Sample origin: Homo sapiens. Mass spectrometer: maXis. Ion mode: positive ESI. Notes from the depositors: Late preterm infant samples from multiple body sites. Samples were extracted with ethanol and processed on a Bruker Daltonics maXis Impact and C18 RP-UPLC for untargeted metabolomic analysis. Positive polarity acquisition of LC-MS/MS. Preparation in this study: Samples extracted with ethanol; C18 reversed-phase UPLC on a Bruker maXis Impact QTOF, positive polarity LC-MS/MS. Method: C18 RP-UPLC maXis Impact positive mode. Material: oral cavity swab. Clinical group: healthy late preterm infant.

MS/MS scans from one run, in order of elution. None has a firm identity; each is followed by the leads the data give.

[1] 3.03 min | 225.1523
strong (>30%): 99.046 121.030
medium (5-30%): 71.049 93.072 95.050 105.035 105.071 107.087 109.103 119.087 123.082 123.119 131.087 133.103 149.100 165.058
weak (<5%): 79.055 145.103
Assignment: Fragments with one fitting formula: 123.119 C9H15+, 109.103 C8H13+, 107.087 C8H11+.

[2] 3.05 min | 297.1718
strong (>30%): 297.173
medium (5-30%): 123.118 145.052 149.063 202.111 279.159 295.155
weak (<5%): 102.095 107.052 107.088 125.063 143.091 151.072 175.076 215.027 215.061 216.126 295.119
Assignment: Fragments with one fitting formula: 123.118 C9H15+.

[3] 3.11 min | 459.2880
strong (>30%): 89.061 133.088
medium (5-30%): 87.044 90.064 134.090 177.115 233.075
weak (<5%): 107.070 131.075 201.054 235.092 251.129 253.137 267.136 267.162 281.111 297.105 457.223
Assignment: Candidate ion formulas, none certain: C23H43N2O5S+ 0.12. Fragments with one fitting formula: 89.061 C4H9O2+, 87.044 C4H7O2+. Commonly read as 89.061 (polyethylene glycol unit), though other structures fit.

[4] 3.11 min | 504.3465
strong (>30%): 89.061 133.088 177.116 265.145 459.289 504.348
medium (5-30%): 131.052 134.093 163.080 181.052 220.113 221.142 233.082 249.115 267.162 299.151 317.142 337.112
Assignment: Neutral losses: C2H7N to 459.289. Fragments with one fitting formula: 89.061 C4H9O2+. Commonly read as 89.061 (polyethylene glycol unit), though other structures fit.

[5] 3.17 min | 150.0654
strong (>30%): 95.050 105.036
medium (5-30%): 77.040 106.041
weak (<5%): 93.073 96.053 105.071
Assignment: Best ion formula, uncertain: C7H8N3O+. This scan alone may not settle the call. Some main peaks are unassigned, so the spectrum may be mixed.

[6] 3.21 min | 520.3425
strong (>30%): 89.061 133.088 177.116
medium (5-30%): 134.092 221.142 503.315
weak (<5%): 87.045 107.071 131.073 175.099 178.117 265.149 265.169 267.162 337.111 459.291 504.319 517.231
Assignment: Candidate ion formulas, none certain: C25H50N3O6S+ 0.17. Neutral losses: NH3 to 503.315. Fragments with one fitting formula: 89.061 C4H9O2+. Commonly read as 89.061 (polyethylene glycol unit), though other structures fit.

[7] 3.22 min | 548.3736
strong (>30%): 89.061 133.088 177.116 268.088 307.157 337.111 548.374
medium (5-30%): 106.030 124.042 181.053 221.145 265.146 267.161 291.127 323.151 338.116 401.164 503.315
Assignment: Neutral losses: C2H7N to 503.315. Fragments with one fitting formula: 89.061 C4H9O2+. Commonly read as 89.061 (polyethylene glycol unit), though other structures fit.

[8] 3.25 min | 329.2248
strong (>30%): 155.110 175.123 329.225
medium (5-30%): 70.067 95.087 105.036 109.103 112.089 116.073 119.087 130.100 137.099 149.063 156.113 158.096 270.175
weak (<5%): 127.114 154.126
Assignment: Fragments with one fitting formula: 95.087 C7H11+, 70.067 C4H8N+.

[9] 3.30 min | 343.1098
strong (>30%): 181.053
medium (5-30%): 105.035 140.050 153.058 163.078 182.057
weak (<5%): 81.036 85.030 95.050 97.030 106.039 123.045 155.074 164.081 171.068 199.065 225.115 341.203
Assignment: Candidate ion formulas, none certain: C18H16FN2O4+ 0.72. Top candidate: [M+H]+ of C18H15FN2O4.

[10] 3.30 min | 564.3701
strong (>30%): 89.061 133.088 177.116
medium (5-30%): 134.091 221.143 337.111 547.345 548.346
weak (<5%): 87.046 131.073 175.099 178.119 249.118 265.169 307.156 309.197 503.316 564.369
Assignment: Neutral losses: NH3 to 547.345. Fragments with one fitting formula: 89.061 C4H9O2+. Commonly read as 89.061 (polyethylene glycol unit), though other structures fit.

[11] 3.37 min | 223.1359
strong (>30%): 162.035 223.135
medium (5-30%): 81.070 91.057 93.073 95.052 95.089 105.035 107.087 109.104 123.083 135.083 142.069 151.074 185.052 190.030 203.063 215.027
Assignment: Best ion formula, uncertain: C13H19O3+. This scan alone may not settle the call. Some main peaks are unassigned, so the spectrum may be mixed.

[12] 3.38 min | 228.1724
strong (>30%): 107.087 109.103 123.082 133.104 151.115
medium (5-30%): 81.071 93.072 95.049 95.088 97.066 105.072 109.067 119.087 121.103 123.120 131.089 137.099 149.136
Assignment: Fragments with one fitting formula: 123.082 C8H11O+, 121.103 C9H13+, 109.103 C8H13+, 107.087 C8H11+, 93.072 C7H9+, 81.071 C6H9+.

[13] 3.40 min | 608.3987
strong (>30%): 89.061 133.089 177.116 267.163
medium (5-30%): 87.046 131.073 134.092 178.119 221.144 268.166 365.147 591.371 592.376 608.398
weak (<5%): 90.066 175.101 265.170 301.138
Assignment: Candidate ion formulas, none certain: C30H58NO11+ 0.08. Neutral losses: NH3 to 591.371. Fragments with one fitting formula: 89.061 C4H9O2+, 87.046 C4H7O2+. Commonly read as 89.061 (polyethylene glycol unit), though other structures fit.

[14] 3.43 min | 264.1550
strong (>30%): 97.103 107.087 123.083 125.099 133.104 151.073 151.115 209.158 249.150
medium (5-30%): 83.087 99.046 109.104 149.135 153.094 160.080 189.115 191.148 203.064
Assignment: Fragments with one fitting formula: 107.087 C8H11+, 99.046 C5H7O2+, 97.103 C7H13+, 83.087 C6H11+.

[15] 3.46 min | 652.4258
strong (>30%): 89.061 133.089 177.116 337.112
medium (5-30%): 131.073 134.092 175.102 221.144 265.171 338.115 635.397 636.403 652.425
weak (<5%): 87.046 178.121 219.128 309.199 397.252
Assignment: Neutral losses: NH3 to 635.397. Fragments with one fitting formula: 89.061 C4H9O2+. Commonly read as 89.061 (polyethylene glycol unit), though other structures fit.
